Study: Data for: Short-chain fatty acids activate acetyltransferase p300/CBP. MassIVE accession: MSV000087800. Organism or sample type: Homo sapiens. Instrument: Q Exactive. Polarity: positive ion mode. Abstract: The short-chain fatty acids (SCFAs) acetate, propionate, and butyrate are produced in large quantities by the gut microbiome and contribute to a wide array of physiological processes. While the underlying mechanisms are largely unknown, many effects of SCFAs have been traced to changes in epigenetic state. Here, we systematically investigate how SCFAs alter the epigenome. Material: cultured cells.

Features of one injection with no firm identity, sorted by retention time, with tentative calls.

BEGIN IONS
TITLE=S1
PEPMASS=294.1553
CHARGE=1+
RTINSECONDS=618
157.0501 100
277.1812 27
221.1178 16
57.0710 6 C4H9+
92.0429 5
81.0710 4 C6H9+
275.1773 4
278.1837 4
203.1078 4
193.1226 4
270.9833 3
175.8899 3
68.9981 3
59.0502 3
61.9782 3
END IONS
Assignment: [M+NH4]+ of C12H20O7; best candidate, uncertain: Triethyl citrate, CCOC(=O)CC(O)(CC(=O)OCC)C(=O)OCC.
Candidates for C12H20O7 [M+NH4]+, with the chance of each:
  Triethyl citrate, CCOC(=O)CC(O)(CC(=O)OCC)C(=O)OCC 0.67
  something else 0.33

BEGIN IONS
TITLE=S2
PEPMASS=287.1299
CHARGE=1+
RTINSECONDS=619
287.1300 100 precursor
270.1034 81 C18H12N3+
144.0688 28 C9H8N2+•
271.1101 27
272.1147 4
143.0609 2
145.0721 2
END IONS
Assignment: Ion formula probably C18H15N4+.
Candidates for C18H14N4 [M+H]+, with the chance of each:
  Nc1ccc(-c2ccc(N)c3cccnc23)c2ncccc12 (in silico) 0.11
  something else 0.89

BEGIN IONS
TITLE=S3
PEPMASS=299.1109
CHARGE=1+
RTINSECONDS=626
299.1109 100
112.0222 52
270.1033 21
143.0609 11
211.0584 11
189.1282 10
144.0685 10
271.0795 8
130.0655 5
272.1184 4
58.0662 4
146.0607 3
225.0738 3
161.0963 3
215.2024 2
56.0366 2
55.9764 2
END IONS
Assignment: Ion formula probably C12H20NaO7+.

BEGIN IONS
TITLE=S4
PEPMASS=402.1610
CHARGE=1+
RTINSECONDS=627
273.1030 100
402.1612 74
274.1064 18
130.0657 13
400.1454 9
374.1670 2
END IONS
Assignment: By mass alone: 130.0657 C9H8N+. Ranked ion formulas (unconfirmed): C27H20N3O+ (score 0.41, explains 77%).

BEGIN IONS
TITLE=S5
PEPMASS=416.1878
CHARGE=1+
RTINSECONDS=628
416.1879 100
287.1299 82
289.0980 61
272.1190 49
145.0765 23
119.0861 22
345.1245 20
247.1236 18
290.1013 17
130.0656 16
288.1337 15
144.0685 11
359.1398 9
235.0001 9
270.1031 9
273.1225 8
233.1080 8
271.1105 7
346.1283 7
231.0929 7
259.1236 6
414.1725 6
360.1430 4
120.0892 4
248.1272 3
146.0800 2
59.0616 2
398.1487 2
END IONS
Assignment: By mass alone: 145.0765 C9H9N2+, 130.0656 C9H8N+, 119.0861 C9H11+.

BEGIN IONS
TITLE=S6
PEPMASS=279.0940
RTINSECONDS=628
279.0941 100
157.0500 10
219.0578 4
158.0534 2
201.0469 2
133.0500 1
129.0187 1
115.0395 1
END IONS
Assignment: Ion formula probably C18H16OP+.

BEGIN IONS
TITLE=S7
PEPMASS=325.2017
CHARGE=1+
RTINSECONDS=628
209.1180 100 C12H17O3+
237.1129 85 C13H17O4+
210.1212 12
238.1164 11
98.9849 7
57.0709 7 C4H9+
181.0501 6 C9H9O4+
269.1393 6 C14H21O5+
153.0549 4
111.0449 4
251.1282 3
115.0395 3
219.1023 3
END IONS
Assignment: C18H29O5+; most likely C18H28O5 as [M+H]+. No structure assigned.

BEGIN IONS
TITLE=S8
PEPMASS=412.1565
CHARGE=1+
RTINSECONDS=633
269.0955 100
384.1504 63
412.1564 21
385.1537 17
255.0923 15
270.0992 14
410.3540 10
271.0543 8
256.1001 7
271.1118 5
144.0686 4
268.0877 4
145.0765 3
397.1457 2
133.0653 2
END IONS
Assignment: Ranked ion formulas (unconfirmed): C20H28Cl2N3O2+ (score 0.19, explains 74%).
